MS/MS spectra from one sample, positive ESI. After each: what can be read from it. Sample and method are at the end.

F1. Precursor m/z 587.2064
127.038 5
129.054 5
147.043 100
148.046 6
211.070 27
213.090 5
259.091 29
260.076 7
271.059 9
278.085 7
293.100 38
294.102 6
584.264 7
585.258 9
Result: Formula candidates: C25H35N2O14+ 0.15. RT = 2.8 min

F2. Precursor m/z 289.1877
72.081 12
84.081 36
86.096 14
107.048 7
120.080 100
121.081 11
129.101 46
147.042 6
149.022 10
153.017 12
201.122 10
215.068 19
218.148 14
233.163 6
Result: Small ions: 86.096 C5H12N+, 84.081 C5H10N+, 72.081 C4H10N+. Commonly read as 84.081 (lysine or pipecolate immonium), though other structures fit. RT = 2.8 min

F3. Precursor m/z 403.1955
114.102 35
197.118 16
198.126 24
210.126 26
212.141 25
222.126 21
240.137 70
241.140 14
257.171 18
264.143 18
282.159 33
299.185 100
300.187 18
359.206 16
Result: Precursor loses CO2 to 359.206. RT = 2.8 min

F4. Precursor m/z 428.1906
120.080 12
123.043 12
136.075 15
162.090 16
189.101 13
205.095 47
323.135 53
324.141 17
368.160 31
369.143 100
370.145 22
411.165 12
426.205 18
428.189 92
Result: Main product ions: 369.143 C20H21N2O5+, 368.160 C20H22N3O4+, 189.101 C11H13N2O+, 162.090 C10H12NO+, 136.075 C8H10NO+, 123.043 C7H7O2+. Ion formula probably C21H26N5O5+. Estimated probability 0.59. RT = 2.9 min

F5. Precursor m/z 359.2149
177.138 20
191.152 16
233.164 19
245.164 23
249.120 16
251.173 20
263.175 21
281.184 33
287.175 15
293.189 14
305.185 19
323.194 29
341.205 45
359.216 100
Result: Ion formula probably C17H31N2O6+. This scan alone may not settle the call. Estimated probability 0.78. RT = 2.9 min

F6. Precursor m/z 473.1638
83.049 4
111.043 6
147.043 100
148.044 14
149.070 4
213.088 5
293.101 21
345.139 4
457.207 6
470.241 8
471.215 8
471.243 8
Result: Main product ions: 293.101 C15H17O6+, 213.088 C14H13O2+, 147.043 C9H7O2+, 111.043 C6H7O2+. C21H29O12+; most likely C21H28O12 as [M+H]+. No structure assigned. Estimated probability 0.88. RT = 2.9 min.
Possible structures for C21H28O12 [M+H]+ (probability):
CC1OC(OCC2OC(O)C(O)C(O)C2O)C(O)C(O)C1OC(=O)C=Cc1ccc(O)cc1 (in silico), p=0.10
CC1OC(OCC2OC(O)C(O)C(O)C2O)C(OC(=O)C=Cc2ccc(O)cc2)C(O)C1O (in silico), p=0.05
other, p=0.85

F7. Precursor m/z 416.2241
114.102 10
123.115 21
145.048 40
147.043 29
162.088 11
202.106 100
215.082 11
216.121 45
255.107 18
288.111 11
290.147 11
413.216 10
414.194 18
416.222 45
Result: C20H34NO8+; most likely C20H33NO8 as [M+H]+. No structure assigned. This scan alone may not settle the call. Estimated probability 0.86. RT = 2.9 min.
Possible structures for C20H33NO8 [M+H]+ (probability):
COC(=O)CCC(=O)OC1CC(C)(C)N(CCOC(=O)CCC(=O)O)C(C)(C)C1 (in silico), p=0.17
other, p=0.83

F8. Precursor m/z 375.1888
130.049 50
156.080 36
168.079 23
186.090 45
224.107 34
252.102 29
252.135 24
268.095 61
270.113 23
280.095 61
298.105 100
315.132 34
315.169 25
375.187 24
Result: Fragments: 298.105 C17H16NO4+, 280.095 C17H14NO3+, 130.049 C5H8NO3+. C20H27N2O5+; most likely C20H26N2O5 as [M+H]+. No structure assigned. Estimated probability 0.79. RT = 3.0 min

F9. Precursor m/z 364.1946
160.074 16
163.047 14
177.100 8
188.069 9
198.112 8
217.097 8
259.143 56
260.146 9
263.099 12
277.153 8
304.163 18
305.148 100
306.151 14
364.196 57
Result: Fragments: 305.148 C16H21N2O4+, 304.163 C16H22N3O3+, 259.143 C15H19N2O2+, 217.097 C12H13N2O2+. C17H26N5O4+; most likely C17H25N5O4 as [M+H]+. No structure assigned. Estimated probability 0.87. RT = 3.0 min

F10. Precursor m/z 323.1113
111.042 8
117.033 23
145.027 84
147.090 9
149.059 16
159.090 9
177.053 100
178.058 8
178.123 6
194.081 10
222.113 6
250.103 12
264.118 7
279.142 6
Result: C16H19O7+; most likely C16H18O7 as [M+H]+. No structure assigned. This scan alone may not settle the call. Estimated probability 0.76. RT = 3.0 min

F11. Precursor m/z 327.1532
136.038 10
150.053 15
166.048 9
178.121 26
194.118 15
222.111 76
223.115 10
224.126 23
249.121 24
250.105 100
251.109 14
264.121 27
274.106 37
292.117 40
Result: Assigned ions: 250.105 C13H16NO4+, 222.111 C12H16NO3+. Ion formula probably C15H23N2O6+. Estimated probability 0.52. RT = 3.1 min

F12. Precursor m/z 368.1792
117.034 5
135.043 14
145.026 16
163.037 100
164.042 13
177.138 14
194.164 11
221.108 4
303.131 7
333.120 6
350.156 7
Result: Ion formula probably C17H26N3O6+. Another ion of the same compound would help confirm this. Estimated probability 0.70. RT = 3.1 min

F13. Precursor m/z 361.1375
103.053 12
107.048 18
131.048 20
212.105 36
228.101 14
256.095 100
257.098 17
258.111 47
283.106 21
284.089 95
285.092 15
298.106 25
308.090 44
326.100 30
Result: C18H21N2O6+; most likely C18H20N2O6 as [M+H]+. No structure assigned. This scan alone may not settle the call. Estimated probability 0.79. RT = 3.2 min

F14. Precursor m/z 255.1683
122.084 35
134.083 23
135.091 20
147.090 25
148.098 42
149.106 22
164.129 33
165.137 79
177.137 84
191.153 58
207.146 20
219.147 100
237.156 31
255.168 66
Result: Main product ions: 219.147 C13H19N2O+, 191.153 C12H19N2+, 177.137 C11H17N2+, 165.137 C10H17N2+. C13H23N2O3+; most likely C13H22N2O3 as [M+H]+. No structure assigned. Estimated probability 0.79. RT = 3.3 min

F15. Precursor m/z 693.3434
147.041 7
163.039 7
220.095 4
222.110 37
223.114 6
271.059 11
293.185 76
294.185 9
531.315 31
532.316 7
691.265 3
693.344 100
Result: Peaks explained: 294.185 C20H24NO+, 293.185 C16H25N2O3+, 220.095 C12H14NO3+, 163.039 C9H7O3+. Likely O=C(C=Cc1ccc(O)c(O)c1)NCCCN(CCCCNCCCNC(=O)CCc1ccc(O)c(O)c1)C(=O)CCc1ccc(O)c(O)c1 (C37H48N4O9, [M+H]+). Estimated probability 0.73. RT = 3.3 min.
Possible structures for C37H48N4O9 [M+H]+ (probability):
O=C(C=Cc1ccc(O)c(O)c1)NCCCN(CCCCNCCCNC(=O)CCc1ccc(O)c(O)c1)C(=O)CCc1ccc(O)c(O)c1, p=0.73
other, p=0.27

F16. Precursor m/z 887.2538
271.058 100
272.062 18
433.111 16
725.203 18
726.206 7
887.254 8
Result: C42H47O21+; most likely C42H47O21 as [M]+. No structure assigned. This scan alone may not settle the call. Estimated probability 0.83. RT = 3.3 min.
Possible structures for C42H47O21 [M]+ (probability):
Pelargonidin 3-(4'''-p-coumarylrutinoside)-5-glucoside, CC1OC(OCC2OC(Oc3cc4c(OC5OC(CO)C(O)C(O)C5O)cc(O)cc4[o+]c3-c3ccc(O)cc3)C(O)C(O)C2O)C(O)C(O)C1OC(=O)C=Cc1ccc(O)cc1, p=0.37
other, p=0.63

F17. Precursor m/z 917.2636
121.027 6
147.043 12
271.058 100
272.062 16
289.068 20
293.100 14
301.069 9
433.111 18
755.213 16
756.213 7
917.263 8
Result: Main product ions: 289.068 C15H13O6+, 271.058 C15H11O5+. [M]+ of C43H49O22; a weak lead is Pelargonidin 3-(4'''-feruloylrutinoside)-5-glucoside, COc1cc(C=CC(=O)OC2C(C)OC(OCC3OC(Oc4cc5c(OC6OC(CO)C(O)C(O)C6O)cc(O)cc5[o+]c4-c4ccc(O)cc4)C(O)C(O)C3O)C(O)C2O)ccc1O or something close to it. Likely class: Flavonoids. Estimated probability 0.51. RT = 3.3 min.
Possible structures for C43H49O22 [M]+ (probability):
Pelargonidin 3-(4'''-feruloylrutinoside)-5-glucoside, COc1cc(C=CC(=O)OC2C(C)OC(OCC3OC(Oc4cc5c(OC6OC(CO)C(O)C(O)C6O)cc(O)cc5[o+]c4-c4ccc(O)cc4)C(O)C(O)C3O)C(O)C2O)ccc1O, p=0.15
other, p=0.85

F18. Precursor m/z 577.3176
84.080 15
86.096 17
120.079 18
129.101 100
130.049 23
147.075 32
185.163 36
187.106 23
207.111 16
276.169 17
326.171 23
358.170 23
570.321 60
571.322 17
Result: Small ions: 147.075 C5H11N2O3+, 86.096 C5H12N+, 84.080 C5H10N+. Commonly read as 86.096 (leucine or isoleucine immonium), 84.080 (lysine or pipecolate immonium), though other structures fit. RT = 3.4 min

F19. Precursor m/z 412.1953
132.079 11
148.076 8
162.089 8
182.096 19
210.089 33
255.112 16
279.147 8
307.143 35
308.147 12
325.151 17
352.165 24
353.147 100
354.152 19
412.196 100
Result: Fragments: 353.147 C20H21N2O4+, 352.165 C20H22N3O3+, 307.143 C19H19N2O2+, 182.096 C13H12N+. C21H26N5O4+; most likely C21H25N5O4 as [M+H]+. No structure assigned. Likely class: Carboxylic acids and derivatives. Estimated probability 0.79. RT = 3.5 min

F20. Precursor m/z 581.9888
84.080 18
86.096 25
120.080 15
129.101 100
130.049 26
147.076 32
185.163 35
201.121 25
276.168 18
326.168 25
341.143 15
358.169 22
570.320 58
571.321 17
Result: Small ions: 86.096 C5H12N+, 84.080 C5H10N+. Commonly read as 86.096 (leucine or isoleucine immonium), 84.080 (lysine or pipecolate immonium), though other structures fit. RT = 3.5 min

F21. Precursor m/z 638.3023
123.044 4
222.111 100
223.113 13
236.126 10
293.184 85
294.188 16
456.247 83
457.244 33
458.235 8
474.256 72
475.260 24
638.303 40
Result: Fragment formulas: 458.235 C22H36NO9+, 456.247 C25H34N3O5+, 293.184 C16H25N2O3+, 236.126 C13H18NO3+, 222.111 C12H16NO3+, 123.044 C7H7O2+. [M+H]+ of C34H43N3O9; best candidate, uncertain: O=C(CCc1ccc(O)c(O)c1)NCCCCN(CCCNC(=O)CCc1ccc(O)c(O)c1)C(=O)CCc1ccc(O)c(O)c1. Likely class: Phenols. Estimated probability 0.59. RT = 3.6 min.
Possible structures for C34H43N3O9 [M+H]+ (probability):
O=C(CCc1ccc(O)c(O)c1)NCCCCN(CCCNC(=O)CCc1ccc(O)c(O)c1)C(=O)CCc1ccc(O)c(O)c1, p=0.59
other, p=0.41

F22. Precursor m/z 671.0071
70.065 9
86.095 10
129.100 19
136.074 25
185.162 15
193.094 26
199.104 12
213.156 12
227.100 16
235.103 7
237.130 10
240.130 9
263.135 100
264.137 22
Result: Small ions: 86.095 C5H12N+, 70.065 C4H8N+. RT = 3.9 min

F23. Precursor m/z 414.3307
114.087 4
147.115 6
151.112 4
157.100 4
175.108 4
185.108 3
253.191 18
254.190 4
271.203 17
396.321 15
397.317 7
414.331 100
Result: Formula candidates: C22H44N3O4+ 0.78. The first would be C22H43N3O4 as [M+H]+. Under C22H44N3O4+: assigned ions: 396.321 C22H42N3O3+, 253.191 C14H25N2O2+, 147.115 C11H15+. Precursor loses H2O to 396.321. RT = 4.0 min

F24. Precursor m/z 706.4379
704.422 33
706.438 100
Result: Formula candidates: C37H66NNaO8P+ 0.08. RT = 4.1 min

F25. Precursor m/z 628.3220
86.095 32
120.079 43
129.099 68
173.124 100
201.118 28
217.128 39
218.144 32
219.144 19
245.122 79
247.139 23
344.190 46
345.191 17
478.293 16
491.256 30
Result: Unassigned. RT = 4.2 min

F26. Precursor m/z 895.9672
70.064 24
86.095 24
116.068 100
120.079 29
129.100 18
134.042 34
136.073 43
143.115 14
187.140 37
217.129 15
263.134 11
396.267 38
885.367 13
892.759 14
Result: Small ions: 86.095 C5H12N+, 70.064 C4H8N+. Commonly read as 86.095 (leucine or isoleucine immonium), 70.064 (proline immonium), though other structures fit. RT = 4.3 min

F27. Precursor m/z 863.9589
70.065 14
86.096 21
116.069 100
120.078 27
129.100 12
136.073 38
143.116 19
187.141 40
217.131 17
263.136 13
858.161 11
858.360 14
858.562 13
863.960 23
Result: Small ions: 86.096 C5H12N+, 70.065 C4H8N+. Commonly read as 86.096 (leucine or isoleucine immonium), though other structures fit. RT = 4.4 min

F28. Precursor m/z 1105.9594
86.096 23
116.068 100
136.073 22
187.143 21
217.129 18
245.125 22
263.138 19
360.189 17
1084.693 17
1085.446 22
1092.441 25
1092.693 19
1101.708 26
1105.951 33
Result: Small ions: 86.096 C5H12N+. Commonly read as 86.096 (leucine or isoleucine immonium), though other structures fit. RT = 4.4 min

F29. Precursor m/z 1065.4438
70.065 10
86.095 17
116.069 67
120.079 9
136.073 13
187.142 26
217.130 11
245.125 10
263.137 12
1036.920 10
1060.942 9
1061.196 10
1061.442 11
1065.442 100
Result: Small ions: 116.069 C5H10NO2+, 86.095 C5H12N+, 70.065 C4H8N+. Commonly read as 86.095 (leucine or isoleucine immonium), 70.065 (proline immonium), though other structures fit. RT = 4.5 min

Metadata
Source: Solanum tuberosum
Mass spectrometer: maXis
Preparation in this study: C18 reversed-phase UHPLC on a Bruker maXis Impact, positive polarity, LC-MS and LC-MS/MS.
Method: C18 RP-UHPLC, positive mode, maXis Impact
Study: Food potato 2018
MassIVE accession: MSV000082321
